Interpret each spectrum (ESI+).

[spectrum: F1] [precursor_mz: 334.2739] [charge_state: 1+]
mz 58.0656 intens 11 C3H8N+
mz 81.0700 intens 8 C6H9+
mz 91.0543 intens 37 C7H7+
mz 93.0700 intens 5 C7H9+
mz 95.0856 intens 5 C7H11+
mz 98.9844 intens 5
mz 107.0856 intens 7 C8H11+
mz 109.1011 intens 7 C8H13+
mz 119.0856 intens 4 C9H11+
mz 121.1014 intens 5 C9H13+
mz 126.0221 intens 18
mz 130.0652 intens 70 C9H8N+
mz 131.0688 intens 6
mz 133.1013 intens 8 C10H13+
mz 135.1169 intens 5 C10H15+
mz 144.0807 intens 17 C10H10N+
mz 159.1171 intens 4 C12H15+
mz 188.0704 intens 8
mz 191.1429 intens 4 C13H19O+
mz 205.0976 intens 6
mz 209.1046 intens 6
mz 210.1125 intens 10
mz 217.0979 intens 5
mz 226.2165 intens 10 C14H28NO+
mz 242.2114 intens 19 C14H28NO2+ (C7H8 lost)
mz 255.1134 intens 12
mz 299.1992 intens 6
mz 334.2739 intens 100 C21H36NO2+ (precursor)
ID: Ion C21H36NO2+, likely [M]+ of C21H36NO2; structure open. tR 2.9 min.
Candidates for C21H36NO2 [M]+, with the chance of each: C[N+](C)(CCCCCCCCCCCC(=O)O)Cc1ccccc1 (in silico), p=0.20; other, p=0.80

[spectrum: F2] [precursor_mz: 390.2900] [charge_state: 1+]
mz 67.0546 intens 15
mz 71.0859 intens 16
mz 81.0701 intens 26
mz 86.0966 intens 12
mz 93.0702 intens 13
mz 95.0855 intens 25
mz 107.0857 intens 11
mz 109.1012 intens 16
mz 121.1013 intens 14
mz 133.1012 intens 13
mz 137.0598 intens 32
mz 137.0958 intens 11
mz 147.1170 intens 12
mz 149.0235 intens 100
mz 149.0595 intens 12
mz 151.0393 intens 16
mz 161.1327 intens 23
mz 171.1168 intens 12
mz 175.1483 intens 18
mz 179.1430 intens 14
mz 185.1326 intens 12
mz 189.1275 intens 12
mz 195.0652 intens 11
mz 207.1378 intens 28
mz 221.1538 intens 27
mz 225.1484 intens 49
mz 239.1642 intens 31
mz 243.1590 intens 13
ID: Fragments with one fitting formula: 171.1168 C13H15+, 161.1327 C12H17+, 147.1170 C11H15+, 133.1012 C10H13+, 121.1013 C9H13+, 109.1012 C8H13+, 107.0857 C8H11+, 95.0855 C7H11+, 93.0702 C7H9+, 86.0966 C5H12N+, 81.0701 C6H9+, 71.0859 C5H11+, 67.0546 C5H7+. No confident formula. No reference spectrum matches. tR 2.9 min.

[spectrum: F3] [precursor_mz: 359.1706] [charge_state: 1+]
mz 97.0648 intens 11 C6H9O+
mz 107.0856 intens 10 C8H11+
mz 111.0441 intens 12 C6H7O2+
mz 117.0699 intens 11 C9H9+
mz 119.0856 intens 29 C9H11+
mz 125.0599 intens 11 C7H9O2+
mz 133.1014 intens 21 C10H13+
mz 135.0802 intens 12 C9H11O+
mz 143.0855 intens 13 C11H11+
mz 147.0805 intens 53 C10H11O+
mz 153.0911 intens 11 C9H13O2+
mz 161.0963 intens 100 C11H13O+
mz 162.0995 intens 13
mz 165.0912 intens 24 C10H13O2+
mz 179.1068 intens 41 C11H15O2+
mz 181.0863 intens 18 C10H13O3+
mz 189.0911 intens 93 C12H13O2+
mz 190.0946 intens 11
mz 199.0963 intens 12 C10H15O4+
mz 207.1017 intens 64 C12H15O3+
mz 225.1121 intens 38 C12H17O4+
mz 241.1225 intens 11 C16H17O2+
mz 269.1171 intens 11 C17H17O3+ (H10O5 lost)
mz 278.2107 intens 18
mz 279.1228 intens 14 C15H19O5+ (C2H8O3 lost)
mz 287.1281 intens 16 C17H19O4+ (H8O4 lost)
mz 305.1384 intens 18 C17H21O5+ (3 H2O lost)
mz 323.1496 intens 21 C17H23O6+ (2 H2O lost)
ID: Ion C17H27O8+, likely [M+H]+ of C17H26O8; structure open. tR 2.9 min.

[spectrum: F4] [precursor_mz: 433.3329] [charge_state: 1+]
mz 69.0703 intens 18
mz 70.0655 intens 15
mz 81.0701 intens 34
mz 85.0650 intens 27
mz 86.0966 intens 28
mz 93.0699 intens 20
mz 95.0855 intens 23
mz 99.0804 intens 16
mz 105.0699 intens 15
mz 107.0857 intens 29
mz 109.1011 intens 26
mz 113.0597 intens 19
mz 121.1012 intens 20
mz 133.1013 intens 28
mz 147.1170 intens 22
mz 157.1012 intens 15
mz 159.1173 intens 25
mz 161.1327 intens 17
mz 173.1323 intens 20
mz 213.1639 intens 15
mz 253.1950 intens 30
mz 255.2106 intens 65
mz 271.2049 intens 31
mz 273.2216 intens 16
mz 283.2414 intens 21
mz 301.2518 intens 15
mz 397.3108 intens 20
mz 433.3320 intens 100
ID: Precursor loses 2 H2O to 397.3108. Fragments with one fitting formula: 173.1323 C13H17+, 161.1327 C12H17+, 159.1173 C12H15+, 157.1012 C12H13+, 147.1170 C11H15+, 133.1013 C10H13+, 121.1012 C9H13+, 109.1011 C8H13+, 107.0857 C8H11+, 105.0699 C8H9+, 95.0855 C7H11+, 93.0699 C7H9+, 86.0966 C5H12N+, 81.0701 C6H9+, 70.0655 C4H8N+, 69.0703 C5H9+. No confident formula. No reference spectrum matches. tR 2.9 min.

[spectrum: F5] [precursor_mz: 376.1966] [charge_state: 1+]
mz 97.0649 intens 11 C6H9O+
mz 99.0441 intens 9 C5H7O2+
mz 111.0440 intens 9 C6H7O2+
mz 119.0856 intens 25 C9H11+
mz 121.1012 intens 9 C9H13+
mz 133.1010 intens 12 C10H13+
mz 143.0856 intens 11 C11H11+
mz 147.0805 intens 47 C10H11O+
mz 161.0962 intens 85 C11H13O+
mz 162.0995 intens 12
mz 165.0911 intens 21 C10H13O2+
mz 171.0802 intens 8 C12H11O+
mz 179.1067 intens 46 C11H15O2+
mz 181.0863 intens 15 C10H13O3+
mz 189.0911 intens 92 C12H13O2+
mz 190.0944 intens 15
mz 199.0963 intens 9 C10H15O4+
mz 207.1017 intens 100
mz 208.1055 intens 15
mz 225.1123 intens 77 C12H17O4+
mz 226.1157 intens 11
mz 241.1218 intens 10 C16H17O2+
mz 279.1227 intens 13 C15H19O5+ (C2H11NO3 lost)
mz 287.1282 intens 16 C17H19O4+ (H11NO4 lost)
mz 305.1382 intens 25 C17H21O5+ (H9NO3 lost)
mz 323.1487 intens 46 C17H23O6+ (2 H2O + NH3 lost)
mz 324.1523 intens 11
mz 341.1601 intens 21 C17H25O7+ (H2O + NH3 lost)
ID: Ion C17H30NO8+, likely [M+NH4]+ of C17H26O8; structure open. tR 2.9 min.

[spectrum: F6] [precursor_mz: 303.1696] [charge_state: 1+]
mz 96.0808 intens 2
mz 124.0758 intens 24 C7H10NO+
mz 138.0914 intens 3
mz 180.1020 intens 100 C10H14NO2+
mz 181.1054 intens 12
mz 303.1695 intens 4 C17H23N2O3+ (precursor)
ID: Best ion formula, uncertain: C17H23N2O3+. tR 3.0 min.

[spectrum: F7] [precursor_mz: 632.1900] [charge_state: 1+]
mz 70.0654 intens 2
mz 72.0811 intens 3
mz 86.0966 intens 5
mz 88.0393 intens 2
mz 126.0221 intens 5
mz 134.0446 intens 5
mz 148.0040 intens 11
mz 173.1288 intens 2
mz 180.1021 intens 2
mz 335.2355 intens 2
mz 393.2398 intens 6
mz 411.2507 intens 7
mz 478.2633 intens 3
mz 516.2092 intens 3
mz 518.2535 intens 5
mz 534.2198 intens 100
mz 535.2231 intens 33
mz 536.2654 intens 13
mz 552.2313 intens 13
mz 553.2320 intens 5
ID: Precursor loses SO3 to 552.2313. Fragments with one fitting formula: 86.0966 C5H12N+. No confident formula. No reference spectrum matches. tR 3.0 min.

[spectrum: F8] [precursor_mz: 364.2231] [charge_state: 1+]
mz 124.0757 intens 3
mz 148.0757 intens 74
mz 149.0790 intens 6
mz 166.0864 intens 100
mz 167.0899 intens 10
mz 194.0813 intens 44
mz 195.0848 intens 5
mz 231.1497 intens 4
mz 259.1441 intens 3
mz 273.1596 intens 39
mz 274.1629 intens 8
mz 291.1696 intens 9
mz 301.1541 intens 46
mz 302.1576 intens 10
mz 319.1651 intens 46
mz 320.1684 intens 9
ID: Precursor loses C2H7N to 319.1651, C3H9NO2 to 273.1596. Ranked ion formulas (unconfirmed): C19H30N3O4+ 0.33. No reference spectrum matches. tR 3.0 min.

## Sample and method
Source: Mus musculus
Acquired on: Q Exactive
Preparation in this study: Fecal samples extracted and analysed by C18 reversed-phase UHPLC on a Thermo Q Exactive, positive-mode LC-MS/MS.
Strain: C57BL/6N
Medium: high-fat diet
Method: C18 RP UHPLC, Q Exactive, positive mode
Latitude and longitude as deposited: 42.06 N, 87.67 W
Time: day 4 of sleep disruption
Material: feces
Treatment: control (no sleep disruption)
Data set: ONR MouseStudy
